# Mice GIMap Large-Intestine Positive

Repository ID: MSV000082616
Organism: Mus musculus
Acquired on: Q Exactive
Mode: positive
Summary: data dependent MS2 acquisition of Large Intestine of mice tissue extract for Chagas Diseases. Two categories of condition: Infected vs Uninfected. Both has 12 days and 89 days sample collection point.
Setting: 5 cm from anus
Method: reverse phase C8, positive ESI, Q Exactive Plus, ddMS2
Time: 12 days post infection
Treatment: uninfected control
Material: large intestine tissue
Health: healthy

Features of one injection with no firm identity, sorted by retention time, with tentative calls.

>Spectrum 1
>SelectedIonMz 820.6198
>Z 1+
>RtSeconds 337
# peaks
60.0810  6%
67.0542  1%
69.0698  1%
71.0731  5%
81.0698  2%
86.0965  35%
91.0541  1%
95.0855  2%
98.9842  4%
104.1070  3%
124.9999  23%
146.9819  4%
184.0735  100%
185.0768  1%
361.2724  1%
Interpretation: Probably PC O-40:6, C48H86NO7P, as [M+H]+.
Peak formulas, by exact mass: 60.0810: C3H10N+ | 86.0965: C5H12N+ | 98.9842: H4O4P+ | 124.9999: C2H6O4P+ | 184.0735: C5H15NO4P+

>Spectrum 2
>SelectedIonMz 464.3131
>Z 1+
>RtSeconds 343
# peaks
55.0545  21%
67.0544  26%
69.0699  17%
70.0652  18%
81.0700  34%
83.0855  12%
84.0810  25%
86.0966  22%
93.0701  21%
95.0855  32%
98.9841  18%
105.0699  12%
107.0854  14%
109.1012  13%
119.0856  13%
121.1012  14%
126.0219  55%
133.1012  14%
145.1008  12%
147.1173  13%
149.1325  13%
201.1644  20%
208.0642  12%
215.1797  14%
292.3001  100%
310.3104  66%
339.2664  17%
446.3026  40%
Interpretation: Losses from the precursor: H2O to 446.3026. Small ions: 149.1325 C11H17+, 147.1173 C11H15+, 145.1008 C11H13+, 133.1012 C10H13+, 121.1012 C9H13+, 119.0856 C9H11+, 109.1012 C8H13+, 107.0854 C8H11+, 105.0699 C8H9+, 95.0855 C7H11+, 93.0701 C7H9+, 86.0966 C5H12N+, 84.0810 C5H10N+, 83.0855 C6H11+, 81.0700 C6H9+, 70.0652 C4H8N+, 69.0699 C5H9+, 67.0544 C5H7+, 55.0545 C4H7+. No formula scored well. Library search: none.

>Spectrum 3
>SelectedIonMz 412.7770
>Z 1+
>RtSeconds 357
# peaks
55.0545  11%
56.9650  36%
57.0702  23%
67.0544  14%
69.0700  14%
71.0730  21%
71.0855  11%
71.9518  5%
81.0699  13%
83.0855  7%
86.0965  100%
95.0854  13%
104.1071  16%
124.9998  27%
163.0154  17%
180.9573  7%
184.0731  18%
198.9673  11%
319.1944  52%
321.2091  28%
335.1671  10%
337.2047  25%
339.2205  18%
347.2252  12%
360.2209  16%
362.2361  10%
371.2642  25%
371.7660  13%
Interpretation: Small ions: 104.1071 C5H14NO+, 95.0854 C7H11+, 86.0965 C5H12N+, 83.0855 C6H11+, 81.0699 C6H9+, 71.0855 C5H11+, 69.0700 C5H9+, 67.0544 C5H7+, 57.0702 C4H9+, 55.0545 C4H7+. No formula scored well. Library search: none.

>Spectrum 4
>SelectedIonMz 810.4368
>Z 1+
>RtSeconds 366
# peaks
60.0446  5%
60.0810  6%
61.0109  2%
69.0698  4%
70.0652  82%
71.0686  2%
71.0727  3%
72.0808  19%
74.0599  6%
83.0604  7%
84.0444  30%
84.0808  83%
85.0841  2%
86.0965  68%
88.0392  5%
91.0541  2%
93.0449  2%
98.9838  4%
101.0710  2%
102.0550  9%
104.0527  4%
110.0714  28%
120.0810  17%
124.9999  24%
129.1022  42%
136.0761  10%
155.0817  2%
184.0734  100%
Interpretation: Small ions: 136.0761 C8H10NO+, 129.1022 C6H13N2O+, 120.0810 C8H10N+, 110.0714 C5H8N3+, 102.0550 C4H8NO2+, 86.0965 C5H12N+, 84.0808 C5H10N+, 84.0444 C4H6NO+, 83.0604 C4H7N2+, 74.0599 C3H8NO+, 72.0808 C4H10N+, 70.0652 C4H8N+, 60.0810 C3H10N+, 60.0446 C2H6NO+. No formula scored well. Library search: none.

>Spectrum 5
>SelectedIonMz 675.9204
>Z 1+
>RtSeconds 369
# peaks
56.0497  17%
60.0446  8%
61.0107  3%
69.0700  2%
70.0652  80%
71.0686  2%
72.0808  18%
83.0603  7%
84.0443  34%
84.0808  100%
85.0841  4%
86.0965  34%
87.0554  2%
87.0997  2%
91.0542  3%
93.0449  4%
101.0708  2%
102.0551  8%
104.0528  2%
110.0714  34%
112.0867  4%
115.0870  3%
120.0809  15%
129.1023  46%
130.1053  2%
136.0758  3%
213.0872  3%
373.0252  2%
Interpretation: Small ions: 129.1023 C6H13N2O+, 120.0809 C8H10N+, 110.0714 C5H8N3+, 102.0551 C4H8NO2+, 86.0965 C5H12N+, 84.0808 C5H10N+, 84.0443 C4H6NO+, 83.0603 C4H7N2+, 72.0808 C4H10N+, 70.0652 C4H8N+, 60.0446 C2H6NO+, 56.0497 C3H6N+. No formula scored well. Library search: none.

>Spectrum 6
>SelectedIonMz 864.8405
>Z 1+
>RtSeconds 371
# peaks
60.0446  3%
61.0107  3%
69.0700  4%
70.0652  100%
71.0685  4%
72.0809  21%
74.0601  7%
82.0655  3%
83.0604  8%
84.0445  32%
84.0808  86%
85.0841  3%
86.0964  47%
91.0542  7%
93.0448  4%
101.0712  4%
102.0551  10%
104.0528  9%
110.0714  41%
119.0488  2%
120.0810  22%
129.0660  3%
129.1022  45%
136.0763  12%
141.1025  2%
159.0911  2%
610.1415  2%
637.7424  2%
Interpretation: Small ions: 136.0763 C8H10NO+, 129.1022 C6H13N2O+, 120.0810 C8H10N+, 110.0714 C5H8N3+, 102.0551 C4H8NO2+, 91.0542 C7H7+, 86.0964 C5H12N+, 84.0808 C5H10N+, 84.0445 C4H6NO+, 83.0604 C4H7N2+, 74.0601 C3H8NO+, 72.0809 C4H10N+, 70.0652 C4H8N+. No formula scored well. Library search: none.

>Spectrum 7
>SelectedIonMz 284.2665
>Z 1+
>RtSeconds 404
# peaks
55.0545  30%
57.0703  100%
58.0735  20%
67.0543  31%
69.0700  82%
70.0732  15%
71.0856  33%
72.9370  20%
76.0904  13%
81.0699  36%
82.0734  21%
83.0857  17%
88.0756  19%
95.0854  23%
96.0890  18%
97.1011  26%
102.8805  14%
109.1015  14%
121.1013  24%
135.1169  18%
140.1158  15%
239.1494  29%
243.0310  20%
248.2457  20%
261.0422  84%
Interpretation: Probably FA 18:1, C18H34O2, as [M+H]+. What was isolated is the M+1 isotope of that ion.

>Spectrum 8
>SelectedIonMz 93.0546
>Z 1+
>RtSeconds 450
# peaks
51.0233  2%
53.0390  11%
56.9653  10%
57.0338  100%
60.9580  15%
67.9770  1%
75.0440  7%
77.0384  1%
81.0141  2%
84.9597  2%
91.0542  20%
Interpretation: Tentatively Glycerol, OCC(O)CO or a related isomer (C3H8O3, [M+H]+).
Chance of each structure for C3H8O3 [M+H]+: Glycerol, OCC(O)CO 0.49 | other 0.51
Peak formulas, by exact mass: 57.0338: C3H5O+ loss of 2 H2O | 75.0440: C3H7O2+ loss of H2O

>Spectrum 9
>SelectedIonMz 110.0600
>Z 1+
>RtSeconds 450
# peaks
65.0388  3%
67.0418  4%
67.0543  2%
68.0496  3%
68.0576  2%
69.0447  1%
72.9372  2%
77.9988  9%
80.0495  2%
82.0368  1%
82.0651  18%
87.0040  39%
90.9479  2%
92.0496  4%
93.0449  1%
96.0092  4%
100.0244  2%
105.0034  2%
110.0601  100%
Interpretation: Ion formula probably C6H8NO+.
